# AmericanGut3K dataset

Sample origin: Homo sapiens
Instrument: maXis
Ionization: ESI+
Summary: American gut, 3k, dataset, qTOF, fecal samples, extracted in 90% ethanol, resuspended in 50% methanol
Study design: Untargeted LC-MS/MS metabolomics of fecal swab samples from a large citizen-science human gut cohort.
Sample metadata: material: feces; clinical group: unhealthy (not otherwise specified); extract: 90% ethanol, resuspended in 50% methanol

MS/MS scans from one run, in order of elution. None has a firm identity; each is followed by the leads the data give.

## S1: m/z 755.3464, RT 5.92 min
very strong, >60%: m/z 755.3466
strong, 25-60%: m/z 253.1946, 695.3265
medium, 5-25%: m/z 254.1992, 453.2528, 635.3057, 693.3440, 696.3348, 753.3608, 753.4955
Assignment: Best ion formula, uncertain: C35H56NaO16+. (p = 0.57).
Annotated peaks: m/z 755.3466 C35H56NaO16+ (precursor); m/z 693.3440 C34H54NaO13+ loss of CH2O3; m/z 253.1946 C19H25+

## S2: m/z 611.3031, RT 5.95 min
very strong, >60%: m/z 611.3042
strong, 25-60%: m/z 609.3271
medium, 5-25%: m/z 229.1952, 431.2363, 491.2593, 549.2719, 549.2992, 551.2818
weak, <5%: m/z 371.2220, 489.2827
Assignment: Best ion formula, uncertain: C29H48NaO12+.

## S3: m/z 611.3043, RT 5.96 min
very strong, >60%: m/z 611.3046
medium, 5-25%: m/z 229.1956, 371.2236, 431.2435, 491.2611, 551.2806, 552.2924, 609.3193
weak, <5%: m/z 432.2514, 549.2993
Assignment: Best ion formula, uncertain: C29H48NaO12+.

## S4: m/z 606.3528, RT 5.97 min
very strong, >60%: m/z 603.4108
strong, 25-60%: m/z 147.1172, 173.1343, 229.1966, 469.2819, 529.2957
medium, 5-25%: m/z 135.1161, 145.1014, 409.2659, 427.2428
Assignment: By mass alone: 147.1172 C11H15+, 145.1014 C11H13+, 135.1161 C10H15+.

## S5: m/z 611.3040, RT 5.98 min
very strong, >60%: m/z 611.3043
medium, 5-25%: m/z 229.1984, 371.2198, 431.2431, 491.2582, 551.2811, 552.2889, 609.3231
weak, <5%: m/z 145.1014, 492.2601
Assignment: Best ion formula, uncertain: C29H48NaO12+. This scan alone may not settle the call.

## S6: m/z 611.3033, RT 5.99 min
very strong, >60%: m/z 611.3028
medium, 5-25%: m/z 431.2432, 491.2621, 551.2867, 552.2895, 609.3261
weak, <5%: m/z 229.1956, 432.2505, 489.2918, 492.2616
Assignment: Best ion formula, uncertain: C29H48NaO12+.

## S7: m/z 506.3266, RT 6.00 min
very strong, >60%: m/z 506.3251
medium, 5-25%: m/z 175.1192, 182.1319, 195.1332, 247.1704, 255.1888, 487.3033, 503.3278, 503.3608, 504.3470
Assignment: Best ion formula, uncertain: C30H45NNaO4+. This ion alone may not settle the call.

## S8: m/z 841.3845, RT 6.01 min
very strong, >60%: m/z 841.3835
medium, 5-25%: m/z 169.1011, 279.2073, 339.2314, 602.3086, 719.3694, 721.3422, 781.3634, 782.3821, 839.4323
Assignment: Best ion formula, uncertain: C41H54N8NaO10+. This scan alone may not settle the call. (p = 0.78).
Annotated peaks: m/z 841.3835 C41H54N8NaO10+ (precursor); m/z 782.3821 C40H53N7NaO8+ loss of CHNO2; m/z 781.3634 C39H50N8NaO8+ loss of C2H4O2; m/z 339.2314 C23H31O2+; m/z 169.1011 C13H13+

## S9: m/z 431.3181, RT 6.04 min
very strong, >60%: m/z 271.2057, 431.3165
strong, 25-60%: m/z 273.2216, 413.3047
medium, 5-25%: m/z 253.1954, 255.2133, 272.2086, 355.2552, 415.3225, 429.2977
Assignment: Ion formula C27H43O4+; adduct and structure open. Likely class: Steroids and steroid derivatives. This scan alone may not settle the call. (p = 0.93).
Annotated peaks: m/z 431.3165 C27H43O4+ (precursor); m/z 413.3047 C27H41O3+ loss of H2O; m/z 273.2216 C19H29O+; m/z 271.2057 C19H27O+; m/z 253.1954 C19H25+

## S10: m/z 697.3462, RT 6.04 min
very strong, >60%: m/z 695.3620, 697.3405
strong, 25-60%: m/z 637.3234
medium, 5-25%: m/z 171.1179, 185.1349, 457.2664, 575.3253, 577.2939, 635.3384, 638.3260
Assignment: Neutral losses: C2H4O2 to 637.3234.

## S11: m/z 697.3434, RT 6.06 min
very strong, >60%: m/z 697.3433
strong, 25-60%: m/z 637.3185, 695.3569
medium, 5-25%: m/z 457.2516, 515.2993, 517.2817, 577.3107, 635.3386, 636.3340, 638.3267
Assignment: Best ion formula, uncertain: C33H54NaO14+. This scan alone may not settle the call. (p = 0.80).
Annotated peaks: m/z 697.3433 C33H54NaO14+ (precursor); m/z 637.3185 C31H50NaO12+ loss of C2H4O2; m/z 635.3386 C32H52NaO11+ loss of CH2O3; m/z 517.2817 C22H45O13+

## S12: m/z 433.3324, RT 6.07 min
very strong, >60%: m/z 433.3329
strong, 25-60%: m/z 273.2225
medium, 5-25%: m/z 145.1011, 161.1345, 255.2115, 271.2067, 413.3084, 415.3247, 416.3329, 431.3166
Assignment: Likely formula C27H44O4 ([M+H]+, ion C27H45O4+).

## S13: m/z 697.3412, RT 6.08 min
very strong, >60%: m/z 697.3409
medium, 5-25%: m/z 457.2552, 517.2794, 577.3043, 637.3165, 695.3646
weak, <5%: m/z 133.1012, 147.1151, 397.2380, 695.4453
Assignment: Best ion formula, uncertain: C33H54NaO14+. This scan alone may not settle the call.

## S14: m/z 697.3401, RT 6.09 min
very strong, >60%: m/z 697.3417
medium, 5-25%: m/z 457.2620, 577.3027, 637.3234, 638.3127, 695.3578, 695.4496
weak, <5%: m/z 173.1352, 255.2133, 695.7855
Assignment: Best ion formula, uncertain: C33H54NaO14+.

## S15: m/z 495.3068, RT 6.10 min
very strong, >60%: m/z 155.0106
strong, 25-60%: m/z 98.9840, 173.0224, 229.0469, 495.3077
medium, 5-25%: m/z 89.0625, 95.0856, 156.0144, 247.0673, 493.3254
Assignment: Best ion formula, uncertain: C24H48O8P+. (p = 0.59).
Annotated peaks: m/z 495.3077 C24H48O8P+ (precursor); m/z 229.0469 C6H14O7P+; m/z 155.0106 C3H8O5P+; m/z 98.9840 H4O4P+; m/z 95.0856 C7H11+

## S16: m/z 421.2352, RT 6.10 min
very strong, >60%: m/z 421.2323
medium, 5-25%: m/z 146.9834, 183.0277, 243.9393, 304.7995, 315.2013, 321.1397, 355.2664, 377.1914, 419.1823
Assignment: Best ion formula, uncertain: C18H39NaO7P+. This scan alone may not settle the call.

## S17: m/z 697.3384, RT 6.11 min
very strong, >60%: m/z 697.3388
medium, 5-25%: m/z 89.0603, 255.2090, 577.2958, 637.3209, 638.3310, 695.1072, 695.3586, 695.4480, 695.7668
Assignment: Best ion formula, uncertain: C33H54NaO14+. This scan alone may not settle the call.

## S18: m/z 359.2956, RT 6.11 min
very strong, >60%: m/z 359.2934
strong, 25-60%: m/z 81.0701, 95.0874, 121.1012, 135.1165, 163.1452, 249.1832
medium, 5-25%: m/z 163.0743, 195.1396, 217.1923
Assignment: Best ion formula, uncertain: C24H39O2+.

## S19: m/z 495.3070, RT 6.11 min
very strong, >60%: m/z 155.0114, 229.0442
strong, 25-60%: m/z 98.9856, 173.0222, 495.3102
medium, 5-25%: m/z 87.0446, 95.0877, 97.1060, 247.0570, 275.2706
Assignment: Best ion formula, uncertain: C24H48O8P+. This scan alone may not settle the call. (p = 0.85).
Annotated peaks: m/z 495.3102 C24H48O8P+ (precursor); m/z 247.0570 C6H16O8P+; m/z 87.0446 C4H7O2+

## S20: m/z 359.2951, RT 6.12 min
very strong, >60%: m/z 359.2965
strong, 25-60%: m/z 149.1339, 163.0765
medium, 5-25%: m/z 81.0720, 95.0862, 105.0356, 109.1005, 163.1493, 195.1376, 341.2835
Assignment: Neutral losses: H2O to 341.2835. By mass alone: 109.1005 C8H13+, 95.0862 C7H11+.

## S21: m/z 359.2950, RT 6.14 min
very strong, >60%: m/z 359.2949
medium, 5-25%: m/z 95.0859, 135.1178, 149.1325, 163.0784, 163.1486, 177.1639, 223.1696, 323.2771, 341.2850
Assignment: Ion formula C24H39O2+; adduct and structure open.

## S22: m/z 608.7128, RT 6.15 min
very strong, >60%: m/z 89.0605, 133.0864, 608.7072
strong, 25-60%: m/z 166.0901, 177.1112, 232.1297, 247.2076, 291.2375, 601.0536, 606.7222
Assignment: By mass alone: 133.0864 C6H13O3+, 89.0605 C4H9O2+. Often a marker: 133.0864 (polyethylene glycol unit), 89.0605 (polyethylene glycol unit); isomers are possible.

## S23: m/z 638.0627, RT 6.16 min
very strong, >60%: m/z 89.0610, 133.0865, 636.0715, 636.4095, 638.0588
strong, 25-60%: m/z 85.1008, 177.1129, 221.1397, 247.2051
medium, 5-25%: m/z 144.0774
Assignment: By mass alone: 133.0865 C6H13O3+, 85.1008 C6H13+. Often a marker: 133.0865 (polyethylene glycol unit); isomers are possible.

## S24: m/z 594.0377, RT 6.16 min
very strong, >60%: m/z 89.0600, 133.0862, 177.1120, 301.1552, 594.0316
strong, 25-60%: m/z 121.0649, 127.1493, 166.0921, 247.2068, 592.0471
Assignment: By mass alone: 133.0862 C6H13O3+, 121.0649 C8H9O+, 89.0600 C4H9O2+. Often a marker: 133.0862 (polyethylene glycol unit), 89.0600 (polyethylene glycol unit); isomers are possible.

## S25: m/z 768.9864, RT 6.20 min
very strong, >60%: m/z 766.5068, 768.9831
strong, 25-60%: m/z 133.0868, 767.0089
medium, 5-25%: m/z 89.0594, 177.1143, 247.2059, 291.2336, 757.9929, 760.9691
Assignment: By mass alone: 89.0594 C4H9O2+. Often a marker: 89.0594 (polyethylene glycol unit); isomers are possible.

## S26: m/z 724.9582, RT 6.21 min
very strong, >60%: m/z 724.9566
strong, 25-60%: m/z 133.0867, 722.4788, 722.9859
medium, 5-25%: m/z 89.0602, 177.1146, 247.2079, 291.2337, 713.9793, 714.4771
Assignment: By mass alone: 133.0867 C6H13O3+, 89.0602 C4H9O2+. Often a marker: 133.0867 (polyethylene glycol unit), 89.0602 (polyethylene glycol unit); isomers are possible.

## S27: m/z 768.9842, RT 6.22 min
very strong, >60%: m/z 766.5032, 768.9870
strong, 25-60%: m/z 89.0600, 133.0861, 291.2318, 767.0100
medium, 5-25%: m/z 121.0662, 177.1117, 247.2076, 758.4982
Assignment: By mass alone: 133.0861 C6H13O3+, 89.0600 C4H9O2+. Often a marker: 133.0861 (polyethylene glycol unit), 89.0600 (polyethylene glycol unit); isomers are possible.

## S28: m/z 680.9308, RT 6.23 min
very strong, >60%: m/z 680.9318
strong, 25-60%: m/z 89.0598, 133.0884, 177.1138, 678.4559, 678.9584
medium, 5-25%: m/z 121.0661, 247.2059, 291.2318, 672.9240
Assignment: By mass alone: 89.0598 C4H9O2+. Often a marker: 89.0598 (polyethylene glycol unit); isomers are possible.

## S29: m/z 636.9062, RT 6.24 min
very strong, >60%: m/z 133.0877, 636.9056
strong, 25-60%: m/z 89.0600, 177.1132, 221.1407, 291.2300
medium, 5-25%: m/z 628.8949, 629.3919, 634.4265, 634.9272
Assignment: By mass alone: 89.0600 C4H9O2+. Often a marker: 89.0600 (polyethylene glycol unit); isomers are possible.

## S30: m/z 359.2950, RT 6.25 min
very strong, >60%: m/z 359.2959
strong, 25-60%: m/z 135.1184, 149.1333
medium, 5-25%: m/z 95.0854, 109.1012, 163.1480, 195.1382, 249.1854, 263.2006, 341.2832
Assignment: Tentatively Lithocholic acid, CC(CCC(=O)O)C1CCC2C3CCC4CC(O)CCC4(C)C3CCC12C (C24H40O3, [M+H-H2O]+).

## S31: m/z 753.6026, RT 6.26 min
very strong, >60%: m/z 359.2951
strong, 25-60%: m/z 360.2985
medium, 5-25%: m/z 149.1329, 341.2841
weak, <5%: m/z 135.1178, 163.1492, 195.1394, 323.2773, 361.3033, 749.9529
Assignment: Ion formula C48H81O6+; adduct and structure open. This scan alone may not settle the call. (p = 0.96).
Annotated peaks: m/z 359.2951 C24H39O2+; m/z 341.2841 C24H37O+; m/z 149.1329 C11H17+

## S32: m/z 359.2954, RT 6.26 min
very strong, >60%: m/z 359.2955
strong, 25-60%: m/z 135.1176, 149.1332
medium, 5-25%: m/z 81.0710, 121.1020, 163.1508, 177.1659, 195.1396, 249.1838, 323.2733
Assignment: Ion formula C24H39O2+; adduct and structure open. This scan alone may not settle the call.

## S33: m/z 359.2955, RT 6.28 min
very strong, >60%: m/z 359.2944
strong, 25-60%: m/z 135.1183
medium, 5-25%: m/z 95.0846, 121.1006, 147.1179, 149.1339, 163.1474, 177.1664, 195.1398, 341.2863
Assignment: Ion formula C24H39O2+; adduct and structure open. This scan alone may not settle the call.

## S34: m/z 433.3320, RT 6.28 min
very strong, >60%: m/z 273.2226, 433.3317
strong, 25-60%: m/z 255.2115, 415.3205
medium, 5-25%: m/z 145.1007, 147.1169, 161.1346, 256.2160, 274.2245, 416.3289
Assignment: Likely formula C27H44O4 ([M+H]+, ion C27H45O4+).
